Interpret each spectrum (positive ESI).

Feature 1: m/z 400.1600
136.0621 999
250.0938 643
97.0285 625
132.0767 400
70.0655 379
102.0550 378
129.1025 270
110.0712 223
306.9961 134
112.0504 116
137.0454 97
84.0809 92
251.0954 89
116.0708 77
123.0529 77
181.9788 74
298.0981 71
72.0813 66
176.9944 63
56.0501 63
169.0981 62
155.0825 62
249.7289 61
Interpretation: Fragments with one fitting formula: 136.0621 C5H6N5+, 129.1025 C6H13N2O+, 116.0708 C5H10NO2+, 112.0504 C4H6N3O+, 110.0712 C5H8N3+, 102.0550 C4H8NO2+, 97.0285 C5H5O2+, 84.0809 C5H10N+, 72.0813 C4H10N+, 70.0655 C4H8N+, 56.0501 C3H6N+. Possible markers: 136.0621 (protonated adenine), 110.0712 (histidine immonium), 70.0655 (proline immonium). No formula scored well. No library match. Retention 0.4 min.

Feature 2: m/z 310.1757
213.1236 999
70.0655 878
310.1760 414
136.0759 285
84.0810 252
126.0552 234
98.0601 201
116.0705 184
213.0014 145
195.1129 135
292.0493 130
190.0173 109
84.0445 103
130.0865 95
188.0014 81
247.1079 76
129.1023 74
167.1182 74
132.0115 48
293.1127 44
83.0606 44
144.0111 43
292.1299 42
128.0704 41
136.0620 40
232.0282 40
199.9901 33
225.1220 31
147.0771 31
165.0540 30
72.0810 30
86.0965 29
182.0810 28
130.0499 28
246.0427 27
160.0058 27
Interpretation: [M+H]+ of C15H23N3O4; probably Pro-Pro-Pro, O=C(O)C1CCCN1C(=O)C1CCCN1C(=O)C1CCCN1 or a near isomer. Retention 0.4 min.
Annotated peaks: 310.1760 = precursor; 247.1079 = C13H15N2O3+ (C2H9NO lost); 213.1236 = C10H17N2O3+ (C5H7NO lost); 195.1129 = C10H15N2O2+; 167.1182 = C9H15N2O+; 136.0759 = C8H10NO+; 130.0865 = C6H12NO2+; 129.1023 = C6H13N2O+; 128.0704 = C6H10NO2+; 126.0552 = C6H8NO2+; 116.0705 = C5H10NO2+; 98.0601 = C5H8NO+; 84.0810 = C5H10N+; 84.0445 = C4H6NO+; 83.0606 = C4H7N2+; 70.0655 = C4H8N+
Chance of each structure for C15H23N3O4 [M+H]+: Pro-Pro-Pro, O=C(O)C1CCCN1C(=O)C1CCCN1C(=O)C1CCCN1, p=0.74; none of these, p=0.26

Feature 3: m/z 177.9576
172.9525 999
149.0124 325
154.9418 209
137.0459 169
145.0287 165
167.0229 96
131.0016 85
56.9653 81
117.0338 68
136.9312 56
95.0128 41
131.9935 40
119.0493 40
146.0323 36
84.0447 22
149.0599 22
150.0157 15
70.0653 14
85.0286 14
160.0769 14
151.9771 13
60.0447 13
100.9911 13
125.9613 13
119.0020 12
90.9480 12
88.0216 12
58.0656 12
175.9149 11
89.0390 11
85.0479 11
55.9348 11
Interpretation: Reads as metal adduct ion. Retention 0.4 min.

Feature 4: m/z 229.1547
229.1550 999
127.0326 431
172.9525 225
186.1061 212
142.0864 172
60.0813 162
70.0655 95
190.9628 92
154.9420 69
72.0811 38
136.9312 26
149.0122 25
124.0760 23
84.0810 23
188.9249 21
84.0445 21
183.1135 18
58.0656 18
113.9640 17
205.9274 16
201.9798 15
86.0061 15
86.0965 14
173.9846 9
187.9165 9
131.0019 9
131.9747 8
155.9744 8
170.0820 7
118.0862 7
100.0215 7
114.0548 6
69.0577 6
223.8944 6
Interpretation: Ion formula C11H21N2O3+; adduct and structure open. A better scan would help confirm this. Retention 0.4 min.

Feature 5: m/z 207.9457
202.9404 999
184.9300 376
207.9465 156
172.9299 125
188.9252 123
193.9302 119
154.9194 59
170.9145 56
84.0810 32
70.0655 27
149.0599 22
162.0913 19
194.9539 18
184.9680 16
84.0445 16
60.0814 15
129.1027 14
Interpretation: Reads as inorganic or metal-containing ion. Retention 0.4 min.

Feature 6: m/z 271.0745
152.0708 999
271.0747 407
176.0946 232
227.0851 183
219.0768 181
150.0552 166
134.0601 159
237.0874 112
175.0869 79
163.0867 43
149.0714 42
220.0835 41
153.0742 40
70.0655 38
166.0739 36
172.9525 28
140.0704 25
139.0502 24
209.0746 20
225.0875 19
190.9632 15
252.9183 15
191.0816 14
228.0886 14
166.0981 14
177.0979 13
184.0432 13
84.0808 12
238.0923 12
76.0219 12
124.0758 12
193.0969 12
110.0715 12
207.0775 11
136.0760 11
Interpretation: Tentatively Cc1ncc(CO)c(C2NC(C(=O)O)CS2)c1O (C11H14N2O4S, [M+H]+). Retention 0.4 min.
Annotated peaks: 271.0747 = precursor; 237.0874 = C11H13N2O4+ (H2S lost); 227.0851 = C10H15N2O2S+ (CO2 lost); 219.0768 = C11H11N2O3+ (H4OS lost); 176.0946 = C10H12N2O+•; 175.0869 = C10H11N2O+ (CH4O3S lost); 163.0867 = C9H11N2O+; 152.0708 = C8H10NO2+; 150.0552 = C8H8NO2+; 149.0714 = C8H9N2O+; 134.0601 = C8H8NO+
Chance of each structure for C11H14N2O4S [M+H]+: Cc1ncc(CO)c(C2NC(C(=O)O)CS2)c1O, p=0.55; Cc1ncc(CO)c(C=NC(CS)C(=O)O)c1O (in silico), p=0.07; none of these, p=0.38

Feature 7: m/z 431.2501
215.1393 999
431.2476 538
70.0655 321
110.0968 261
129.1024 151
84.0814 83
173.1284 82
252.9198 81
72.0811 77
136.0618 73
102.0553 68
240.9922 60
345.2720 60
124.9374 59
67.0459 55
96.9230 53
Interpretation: Fragments with one fitting formula: 136.0618 C5H6N5+, 129.1024 C6H13N2O+, 110.0968 C7H12N+, 102.0553 C4H8NO2+, 84.0814 C5H10N+, 72.0811 C4H10N+, 70.0655 C4H8N+. Possible markers: 70.0655 (proline immonium). Ranked ion formulas (unconfirmed): C19H35N4O7+, score 0.16. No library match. Retention 0.4 min.

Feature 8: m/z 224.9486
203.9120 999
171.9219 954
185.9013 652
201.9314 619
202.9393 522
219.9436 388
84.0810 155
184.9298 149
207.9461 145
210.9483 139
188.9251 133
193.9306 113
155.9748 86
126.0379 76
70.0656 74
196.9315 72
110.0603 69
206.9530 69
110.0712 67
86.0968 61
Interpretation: Reads as inorganic or metal-containing ion. Retention 0.4 min.

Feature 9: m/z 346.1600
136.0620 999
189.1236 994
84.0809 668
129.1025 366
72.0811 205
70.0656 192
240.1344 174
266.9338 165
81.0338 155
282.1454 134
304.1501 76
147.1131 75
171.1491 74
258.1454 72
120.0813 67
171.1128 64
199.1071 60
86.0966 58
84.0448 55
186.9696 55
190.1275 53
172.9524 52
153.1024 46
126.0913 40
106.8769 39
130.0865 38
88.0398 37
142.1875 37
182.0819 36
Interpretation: Likely formula C14H23N3O7 ([M+H]+, ion C14H24N3O7+). Retention 0.4 min.
Annotated peaks: 304.1501 = C12H22N3O6+ (C2H2O lost); 282.1454 = C13H20N3O4+ (CH2O2 + H2O lost); 258.1454 = C11H20N3O4+ (C3H4O3 lost); 240.1344 = C11H18N3O3+; 199.1071 = C9H15N2O3+; 189.1236 = C8H17N2O3+; 171.1491 = C9H19N2O+; 171.1128 = C8H15N2O2+; 153.1024 = C8H13N2O+; 147.1131 = C6H15N2O2+; 129.1025 = C6H13N2O+; 126.0913 = C7H12NO+; 120.0813 = C8H10N+; 86.0966 = C5H12N+; 84.0809 = C5H10N+; 84.0448 = C4H6NO+; 81.0338 = C5H5O+; 72.0811 = C4H10N+; 70.0656 = C4H8N+
Chance of each structure for C14H23N3O7 [M+H]+: CC(=O)NCCCCC(NC(=O)C(CC(=O)O)NC(C)=O)C(=O)O (in silico), p=0.11; CC(=O)NC(CCCCNC(=O)CC(NC(C)=O)C(=O)O)C(=O)O (in silico), p=0.03; none of these, p=0.86

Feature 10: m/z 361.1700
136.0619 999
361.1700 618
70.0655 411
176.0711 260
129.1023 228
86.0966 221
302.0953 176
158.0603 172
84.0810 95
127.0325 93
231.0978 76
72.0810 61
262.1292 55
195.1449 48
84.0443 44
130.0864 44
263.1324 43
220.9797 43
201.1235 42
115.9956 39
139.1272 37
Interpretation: Fragments with one fitting formula: 136.0619 C5H6N5+, 129.1023 C6H13N2O+, 86.0966 C5H12N+, 84.0810 C5H10N+, 72.0810 C4H10N+, 70.0655 C4H8N+. Possible markers: 136.0619 (protonated adenine), 86.0966 (leucine or isoleucine immonium), 70.0655 (proline immonium). No formula scored well. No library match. Retention 0.5 min.

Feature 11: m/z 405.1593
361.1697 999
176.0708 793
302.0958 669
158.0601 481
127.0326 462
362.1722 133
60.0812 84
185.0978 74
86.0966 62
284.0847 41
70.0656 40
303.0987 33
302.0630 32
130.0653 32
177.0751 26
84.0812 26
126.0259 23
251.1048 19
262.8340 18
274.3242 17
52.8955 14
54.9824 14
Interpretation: Best ion formula, uncertain: C13H26N4NaO9+. This ion alone may not settle the call. Retention 0.5 min.
Annotated peaks: 361.1697 = C12H26N4NaO7+ (CO2 lost); 302.0958 = C9H17N3NaO7+; 284.0847 = C9H15N3NaO6+; 176.0708 = C10H10NO2+; 158.0601 = C10H8NO+; 86.0966 = C5H12N+; 60.0812 = C3H10N+

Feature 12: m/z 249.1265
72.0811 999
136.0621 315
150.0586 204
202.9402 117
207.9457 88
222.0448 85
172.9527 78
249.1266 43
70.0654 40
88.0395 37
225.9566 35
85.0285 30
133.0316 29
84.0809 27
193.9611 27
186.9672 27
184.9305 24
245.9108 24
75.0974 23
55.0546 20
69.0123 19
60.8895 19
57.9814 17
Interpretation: [M+H]+ of C10H20N2O3S; probably CSCCC(NC(=O)C(N)C(C)C)C(=O)O or a near isomer. A better scan would help confirm this. Retention 0.5 min.
Annotated peaks: 249.1266 = precursor; 150.0586 = C5H12NO2S+ (C5H9NO lost); 72.0811 = C4H10N+
Chance of each structure for C10H20N2O3S [M+H]+: CSCCC(NC(=O)C(N)C(C)C)C(=O)O, p=0.73; none of these, p=0.27

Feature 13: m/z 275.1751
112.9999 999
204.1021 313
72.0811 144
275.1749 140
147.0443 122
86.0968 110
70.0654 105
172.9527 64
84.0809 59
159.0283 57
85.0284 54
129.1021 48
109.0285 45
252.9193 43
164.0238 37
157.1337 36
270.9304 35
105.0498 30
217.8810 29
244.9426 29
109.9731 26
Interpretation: Fragments with one fitting formula: 86.0968 C5H12N+, 85.0284 C4H5O2+, 84.0809 C5H10N+, 72.0811 C4H10N+, 70.0654 C4H8N+. No formula scored well. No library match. Retention 0.5 min.

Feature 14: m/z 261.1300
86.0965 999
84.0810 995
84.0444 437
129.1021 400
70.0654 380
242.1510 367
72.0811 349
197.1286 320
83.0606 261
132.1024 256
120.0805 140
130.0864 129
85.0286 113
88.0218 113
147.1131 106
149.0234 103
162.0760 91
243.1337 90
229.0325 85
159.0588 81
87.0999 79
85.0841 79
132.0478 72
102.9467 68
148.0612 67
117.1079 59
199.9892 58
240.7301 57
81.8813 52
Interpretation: Fragments with one fitting formula: 120.0805 C8H10N+. No formula scored well. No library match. Retention 0.5 min.

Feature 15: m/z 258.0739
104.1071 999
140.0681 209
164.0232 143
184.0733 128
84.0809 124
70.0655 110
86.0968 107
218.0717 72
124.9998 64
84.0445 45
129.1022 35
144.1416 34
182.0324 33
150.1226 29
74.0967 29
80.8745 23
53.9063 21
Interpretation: [M+K]+ of C9H17NO5, probably pantothenic acid, CC(C)(CO)C(O)C(=O)NCCC(=O)O. This ion alone may not settle the call. Retention 0.5 min.
Annotated peaks: 184.0733 = C7H15KNO2+ (C2H2O3 lost); 124.9998 = C4H6KO2+; 104.1071 = C5H14NO+; 86.0968 = C5H12N+; 84.0809 = C5H10N+; 84.0445 = C4H6NO+; 70.0655 = C4H8N+

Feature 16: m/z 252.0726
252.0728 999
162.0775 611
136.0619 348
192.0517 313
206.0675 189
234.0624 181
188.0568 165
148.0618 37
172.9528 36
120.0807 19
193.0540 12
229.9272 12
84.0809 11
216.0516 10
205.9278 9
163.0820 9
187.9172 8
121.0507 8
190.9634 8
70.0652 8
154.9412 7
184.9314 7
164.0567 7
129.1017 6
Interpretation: [M+H]+ of C9H9N5O4, probably 2-(9H-purin-6-ylamino)butanedioic acid, O=C(O)CC(Nc1ncnc2[nH]cnc12)C(=O)O. Retention 0.5 min.
Annotated peaks: 252.0728 = precursor; 234.0624 = C9H8N5O3+ (H2O lost); 206.0675 = C8H8N5O2+ (CH2O2 lost); 192.0517 = C7H6N5O2+ (C2H4O2 lost); 188.0568 = C8H6N5O+ (CH2O2 + H2O lost); 162.0775 = C7H8N5+ (C2H2O4 lost); 148.0618 = C6H6N5+; 136.0619 = C5H6N5+ protonated adenine
Chance of each structure for C9H9N5O4 [M+H]+: 2-(9H-purin-6-ylamino)butanedioic acid, O=C(O)CC(Nc1ncnc2[nH]cnc12)C(=O)O, p=0.70; none of these, p=0.30

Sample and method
Organism: Mus musculus
Mass spectrometer: Q Exactive
Study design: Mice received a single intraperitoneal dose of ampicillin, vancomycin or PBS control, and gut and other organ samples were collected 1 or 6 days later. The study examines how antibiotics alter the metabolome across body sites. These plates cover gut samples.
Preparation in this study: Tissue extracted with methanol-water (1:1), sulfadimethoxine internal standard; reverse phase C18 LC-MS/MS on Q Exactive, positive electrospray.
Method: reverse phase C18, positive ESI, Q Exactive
Extract: methanol-water (1:1)
Project: ABX 3D Mouse Plates 1-16
